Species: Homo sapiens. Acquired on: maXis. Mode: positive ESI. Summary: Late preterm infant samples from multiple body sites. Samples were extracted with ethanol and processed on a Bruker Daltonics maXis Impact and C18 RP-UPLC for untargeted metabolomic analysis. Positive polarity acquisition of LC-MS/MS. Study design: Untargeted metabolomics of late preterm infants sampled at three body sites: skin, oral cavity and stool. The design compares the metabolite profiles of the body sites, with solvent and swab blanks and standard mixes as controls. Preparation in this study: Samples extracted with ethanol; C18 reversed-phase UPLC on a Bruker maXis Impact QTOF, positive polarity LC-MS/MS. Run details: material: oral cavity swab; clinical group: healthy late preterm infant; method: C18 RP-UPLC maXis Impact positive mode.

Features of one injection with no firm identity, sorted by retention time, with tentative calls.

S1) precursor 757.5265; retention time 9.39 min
S above 33% of base peak: 757.525 [C42H75N2NaO6P+ precursor]
W below 8%: 447.297 / 175.132 [C9H19O3+] / 117.091 [C6H13O2+] / 184.074 / 389.252 / 505.338 / 563.385 / 621.421 / 679.468 / 313.197 / 186.126 / 445.233 / 215.146 / 99.080 [C6H11O+] / 331.210 / 115.075 [C6H11O2+] / 737.510
Annotation: Tentative composition C42H75N2NaO6P+. This ion alone may not settle the call. (p = 0.83)

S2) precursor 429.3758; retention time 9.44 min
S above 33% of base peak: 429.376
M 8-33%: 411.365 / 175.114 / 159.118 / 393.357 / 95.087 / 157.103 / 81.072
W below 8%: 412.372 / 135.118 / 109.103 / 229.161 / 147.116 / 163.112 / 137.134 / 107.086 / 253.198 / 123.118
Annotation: Losses from the precursor: H2O to 411.365. Low-mass fragments fit 163.112 C11H15O+, 147.116 C11H15+, 107.086 C8H11+.

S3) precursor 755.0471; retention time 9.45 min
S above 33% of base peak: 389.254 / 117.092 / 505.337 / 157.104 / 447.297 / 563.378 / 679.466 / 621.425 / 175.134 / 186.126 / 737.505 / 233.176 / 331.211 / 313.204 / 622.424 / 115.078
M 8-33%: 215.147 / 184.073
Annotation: Low-mass fragments fit 117.092 C6H13O2+.

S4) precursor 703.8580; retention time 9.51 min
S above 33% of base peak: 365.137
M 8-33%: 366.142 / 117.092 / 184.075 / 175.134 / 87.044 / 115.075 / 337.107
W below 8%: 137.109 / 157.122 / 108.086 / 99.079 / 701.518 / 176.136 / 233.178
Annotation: Low-mass fragments fit 117.092 C6H13O2+, 87.044 C4H7O2+.

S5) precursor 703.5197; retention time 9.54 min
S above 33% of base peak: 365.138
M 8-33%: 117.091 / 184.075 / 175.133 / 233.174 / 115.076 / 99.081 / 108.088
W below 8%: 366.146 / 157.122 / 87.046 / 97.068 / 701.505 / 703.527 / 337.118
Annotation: Low-mass fragments fit 117.091 C6H13O2+, 115.076 C6H11O2+, 99.081 C6H11O+.

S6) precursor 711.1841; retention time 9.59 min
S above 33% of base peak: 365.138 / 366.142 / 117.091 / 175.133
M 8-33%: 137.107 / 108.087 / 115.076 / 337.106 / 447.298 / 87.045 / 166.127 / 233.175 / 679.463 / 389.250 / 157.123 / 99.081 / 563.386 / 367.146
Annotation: Low-mass fragments fit 157.123 C9H17O2+, 137.107 C8H13N2+, 115.076 C6H11O2+, 99.081 C6H11O+, 87.045 C4H7O2+.

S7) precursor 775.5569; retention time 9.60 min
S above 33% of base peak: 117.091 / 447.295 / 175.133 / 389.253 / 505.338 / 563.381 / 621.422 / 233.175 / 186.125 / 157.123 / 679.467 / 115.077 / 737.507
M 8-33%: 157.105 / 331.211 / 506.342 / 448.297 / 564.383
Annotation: Low-mass fragments fit 157.123 C9H17O2+, 117.091 C6H13O2+.

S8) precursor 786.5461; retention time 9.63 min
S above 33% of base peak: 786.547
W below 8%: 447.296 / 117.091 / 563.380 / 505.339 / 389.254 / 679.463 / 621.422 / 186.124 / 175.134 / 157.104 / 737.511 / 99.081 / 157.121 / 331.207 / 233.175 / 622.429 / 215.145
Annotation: Low-mass fragments fit 99.081 C6H11O+.

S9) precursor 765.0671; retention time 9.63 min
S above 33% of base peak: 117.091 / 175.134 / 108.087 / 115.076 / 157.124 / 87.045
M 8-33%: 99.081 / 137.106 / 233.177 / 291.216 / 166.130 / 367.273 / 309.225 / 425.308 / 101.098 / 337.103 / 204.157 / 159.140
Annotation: Low-mass fragments fit 137.106 C8H13N2+, 99.081 C6H11O+, 87.045 C4H7O2+.

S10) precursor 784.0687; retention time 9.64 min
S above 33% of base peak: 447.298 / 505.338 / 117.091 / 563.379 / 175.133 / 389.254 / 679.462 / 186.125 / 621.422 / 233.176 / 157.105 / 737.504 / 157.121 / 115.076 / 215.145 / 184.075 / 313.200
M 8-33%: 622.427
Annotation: Low-mass fragments fit 115.076 C6H11O2+.

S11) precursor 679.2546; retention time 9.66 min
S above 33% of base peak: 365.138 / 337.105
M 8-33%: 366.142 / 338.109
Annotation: Tentative formulas, best first: C40H39O10+ (96% of fragment height).

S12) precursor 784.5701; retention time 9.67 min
S above 33% of base peak: 117.092 / 505.338 / 563.376 / 621.422 [C36H62O6P+] / 389.254 / 737.507 / 175.133 [C9H19O3+] / 447.292 [C27H43O3S+] / 679.469 / 157.123 [C9H17O2+] / 186.125 / 99.082 / 233.173
M 8-33%: 506.340 / 157.104 [C9H17S+] / 215.146 [C12H23OS+] / 184.072 [C5H15NO4P+] / 108.088
Annotation: Tentative composition C44H83NO6PS+. This scan alone may not settle the call. (p = 0.64)

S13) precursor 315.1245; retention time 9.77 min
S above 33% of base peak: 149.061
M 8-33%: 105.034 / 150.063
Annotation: Tentative composition C18H19O5+.

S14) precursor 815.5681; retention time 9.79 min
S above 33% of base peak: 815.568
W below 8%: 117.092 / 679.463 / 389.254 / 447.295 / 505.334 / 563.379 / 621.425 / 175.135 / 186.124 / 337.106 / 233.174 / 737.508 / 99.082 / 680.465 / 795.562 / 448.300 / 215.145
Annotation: Losses from the precursor: HF to 795.562.

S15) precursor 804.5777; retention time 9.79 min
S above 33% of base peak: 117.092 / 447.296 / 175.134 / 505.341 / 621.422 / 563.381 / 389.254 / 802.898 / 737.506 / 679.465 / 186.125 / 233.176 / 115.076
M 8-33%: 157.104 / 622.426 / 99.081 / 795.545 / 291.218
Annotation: Low-mass fragments fit 117.092 C6H13O2+, 99.081 C6H11O+.

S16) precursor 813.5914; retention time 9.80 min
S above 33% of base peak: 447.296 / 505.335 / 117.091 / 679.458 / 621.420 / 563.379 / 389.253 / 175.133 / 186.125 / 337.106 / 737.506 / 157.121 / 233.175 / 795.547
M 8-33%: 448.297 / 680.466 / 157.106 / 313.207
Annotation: Low-mass fragments fit 117.091 C6H13O2+.

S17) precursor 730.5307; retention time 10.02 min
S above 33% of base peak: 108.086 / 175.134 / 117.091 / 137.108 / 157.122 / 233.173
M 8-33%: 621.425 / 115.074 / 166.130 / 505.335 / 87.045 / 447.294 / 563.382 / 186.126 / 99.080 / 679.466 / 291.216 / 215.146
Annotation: Low-mass fragments fit 137.108 C8H13N2+, 87.045 C4H7O2+.

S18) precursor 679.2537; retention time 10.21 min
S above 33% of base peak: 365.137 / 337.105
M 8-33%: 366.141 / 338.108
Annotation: Tentative formulas, best first: C28H43N2O17+ (100% of fragment height); C31H44NaO15+ (100% of fragment height).

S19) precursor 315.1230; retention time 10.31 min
S above 33% of base peak: 149.060 [C9H9O2+] / 105.034 [C7H5O+]
M 8-33%: 150.064
Annotation: Likely Diethylene glycol dibenzoate, O=C(OCCOCCOC(=O)c1ccccc1)c1ccccc1 or a close isomer (C18H18O5, [M+H]+). (p = 0.89).
Candidates for C18H18O5 [M+H]+, with the chance of each: Diethylene glycol dibenzoate, O=C(OCCOCCOC(=O)c1ccccc1)c1ccccc1: 0.42; not listed: 0.58

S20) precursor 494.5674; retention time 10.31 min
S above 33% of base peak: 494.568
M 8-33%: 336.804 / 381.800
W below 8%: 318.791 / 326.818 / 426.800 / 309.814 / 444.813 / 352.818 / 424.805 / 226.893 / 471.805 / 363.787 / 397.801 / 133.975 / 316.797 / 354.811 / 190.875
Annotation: Reads as inorganic or metal-containing ion. (p = 0.80)

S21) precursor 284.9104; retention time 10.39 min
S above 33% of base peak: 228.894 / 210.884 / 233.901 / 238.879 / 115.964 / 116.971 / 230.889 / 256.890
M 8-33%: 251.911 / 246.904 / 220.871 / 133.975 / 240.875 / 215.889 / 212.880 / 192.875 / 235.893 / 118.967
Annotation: Reads as inorganic or metal-containing ion. (p = 0.80)

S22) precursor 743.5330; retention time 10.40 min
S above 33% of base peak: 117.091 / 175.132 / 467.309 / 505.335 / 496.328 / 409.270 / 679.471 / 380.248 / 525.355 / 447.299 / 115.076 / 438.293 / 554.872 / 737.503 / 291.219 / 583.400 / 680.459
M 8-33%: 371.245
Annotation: Low-mass fragments fit 115.076 C6H11O2+.

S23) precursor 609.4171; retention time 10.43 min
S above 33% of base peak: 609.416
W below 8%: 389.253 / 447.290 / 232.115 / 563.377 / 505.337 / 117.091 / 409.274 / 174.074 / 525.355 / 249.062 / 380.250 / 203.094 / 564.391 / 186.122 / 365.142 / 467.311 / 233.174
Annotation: Losses from the precursor: C2H6O to 563.377.

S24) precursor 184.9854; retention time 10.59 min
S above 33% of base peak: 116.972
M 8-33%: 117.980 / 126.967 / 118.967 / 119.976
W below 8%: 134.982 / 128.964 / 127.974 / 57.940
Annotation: Reads as inorganic or metal-containing ion. (p = 0.80)

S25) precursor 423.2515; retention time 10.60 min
S above 33% of base peak: 180.990 [C4H6O6P+] / 152.995 [C3H6O5P+] / 162.979 [C4H4O5P+]
M 8-33%: 199.003
W below 8%: 421.203 / 134.985 [C3H4O4P+] / 181.993 / 154.000 / 237.053 [C8H14O6P+]
Annotation: [M+H]+ of C20H39O7P; best candidate, uncertain: dibutyl 2-dibutoxyphosphorylbutanedioate, CCCCOC(=O)CC(C(=O)OCCCC)P(=O)(OCCCC)OCCCC. This scan alone may not settle the call. (p = 0.58).
Candidates for C20H39O7P [M+H]+, with the chance of each: dibutyl 2-dibutoxyphosphorylbutanedioate, CCCCOC(=O)CC(C(=O)OCCCC)P(=O)(OCCCC)OCCCC: 0.58; not listed: 0.42
